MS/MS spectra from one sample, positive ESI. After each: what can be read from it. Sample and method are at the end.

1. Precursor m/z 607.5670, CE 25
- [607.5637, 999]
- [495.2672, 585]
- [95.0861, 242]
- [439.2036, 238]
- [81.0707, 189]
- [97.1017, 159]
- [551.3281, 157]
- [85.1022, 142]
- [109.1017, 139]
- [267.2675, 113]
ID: Small ions: 109.1017 C8H13+, 97.1017 C7H13+, 95.0861 C7H11+, 81.0707 C6H9+. tR 13.8 min.

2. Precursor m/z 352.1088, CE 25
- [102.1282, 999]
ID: Small ions: 102.1282 C6H16N+. Formula candidates: C9H22NO13+, score 0.56. tR 14.2 min.

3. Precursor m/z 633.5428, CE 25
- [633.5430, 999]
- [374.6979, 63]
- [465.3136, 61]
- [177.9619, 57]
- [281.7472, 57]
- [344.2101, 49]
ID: Reads as inorganic or metal-containing ion. Estimated probability 0.65. tR 13.3 min.

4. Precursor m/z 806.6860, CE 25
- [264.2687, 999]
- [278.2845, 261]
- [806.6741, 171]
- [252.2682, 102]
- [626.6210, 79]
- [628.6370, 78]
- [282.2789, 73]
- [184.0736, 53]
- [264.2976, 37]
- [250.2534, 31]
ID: Composition C49H92NO7+; not identified further. tR 12.5 min.

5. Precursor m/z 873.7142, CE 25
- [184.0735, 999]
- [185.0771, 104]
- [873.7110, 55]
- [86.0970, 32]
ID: [M+H]+ of PC 42:1, C50H98NO8P. The selected precursor is its M+1 isotope peak. Estimated probability 0.93. tR 14.1 min.

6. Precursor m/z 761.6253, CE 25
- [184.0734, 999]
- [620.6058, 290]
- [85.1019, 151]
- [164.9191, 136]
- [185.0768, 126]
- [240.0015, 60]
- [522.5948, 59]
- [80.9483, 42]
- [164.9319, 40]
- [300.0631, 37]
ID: Composition C43H87NO7P+; not identified further. Class: Glycerophospholipids. The selected precursor is its M+1 isotope peak. Estimated probability 0.98. tR 12.7 min.

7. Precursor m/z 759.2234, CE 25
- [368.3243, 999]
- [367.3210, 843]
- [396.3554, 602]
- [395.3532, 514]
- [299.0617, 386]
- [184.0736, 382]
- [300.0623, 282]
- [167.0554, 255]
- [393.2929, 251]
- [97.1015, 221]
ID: Small ions: 97.1015 C7H13+. The spectrum may be mixed. tR 12.6 min.

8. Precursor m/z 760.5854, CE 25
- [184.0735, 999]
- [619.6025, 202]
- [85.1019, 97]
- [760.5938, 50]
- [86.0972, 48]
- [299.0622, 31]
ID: Likely formula C42H82NO8P ([M+H]+, ion C42H83NO8P+). Class: Glycerophospholipids. Estimated probability 0.90. The spectrum may be mixed. tR 12.7 min.

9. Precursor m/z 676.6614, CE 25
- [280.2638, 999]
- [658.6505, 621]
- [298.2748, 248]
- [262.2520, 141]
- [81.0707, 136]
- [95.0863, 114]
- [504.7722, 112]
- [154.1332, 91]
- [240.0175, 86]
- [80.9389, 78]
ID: Likely formula C44H85NO3 ([M+H]+, ion C44H86NO3+). Estimated probability 0.89. tR 13.5 min.

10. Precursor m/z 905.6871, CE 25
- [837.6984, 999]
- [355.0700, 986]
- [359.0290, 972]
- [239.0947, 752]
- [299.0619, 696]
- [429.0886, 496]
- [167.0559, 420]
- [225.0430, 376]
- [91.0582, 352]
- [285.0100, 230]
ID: Reads as siloxane background ion. Estimated probability 0.95. tR 13.4 min.

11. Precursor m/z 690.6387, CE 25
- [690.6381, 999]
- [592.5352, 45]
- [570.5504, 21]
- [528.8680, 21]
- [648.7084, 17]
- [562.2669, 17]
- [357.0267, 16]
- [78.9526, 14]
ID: Reads as inorganic or metal-containing ion. Estimated probability 0.65. tR 13.5 min.

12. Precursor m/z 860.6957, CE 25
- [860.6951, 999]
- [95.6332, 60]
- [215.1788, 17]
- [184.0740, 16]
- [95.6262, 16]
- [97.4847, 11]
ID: Composition C50H95NNaO8+; not identified further. Another ion of the same compound would help confirm this. tR 12.9 min.

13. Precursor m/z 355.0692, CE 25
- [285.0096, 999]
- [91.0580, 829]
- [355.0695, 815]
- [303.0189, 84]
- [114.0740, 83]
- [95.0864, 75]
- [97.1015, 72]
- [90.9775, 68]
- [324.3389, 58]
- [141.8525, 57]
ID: Small ions: 97.1015 C7H13+, 95.0864 C7H11+. tR 12.4 min.

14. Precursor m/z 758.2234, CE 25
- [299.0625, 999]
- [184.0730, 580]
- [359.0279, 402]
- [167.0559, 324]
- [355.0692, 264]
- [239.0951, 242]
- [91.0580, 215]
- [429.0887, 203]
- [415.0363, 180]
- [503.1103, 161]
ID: Reads as siloxane background ion. Estimated probability 0.95. tR 13.6 min.

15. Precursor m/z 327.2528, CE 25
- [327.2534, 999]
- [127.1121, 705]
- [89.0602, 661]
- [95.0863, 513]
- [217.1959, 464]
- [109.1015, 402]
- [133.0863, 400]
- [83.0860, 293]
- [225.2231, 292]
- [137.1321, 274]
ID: Ion formula probably C19H35O4+. Estimated probability 0.75. tR 14.0 min.

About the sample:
Mass spectrometer: Thermo Q Exactive Orbitrap
Sample: run type: pooled QC; method: positive ion mode; sample source: Renal cancer cells (RCC4) Factor Value[Ion; material: Renal cancer cells (RCC4)
Project: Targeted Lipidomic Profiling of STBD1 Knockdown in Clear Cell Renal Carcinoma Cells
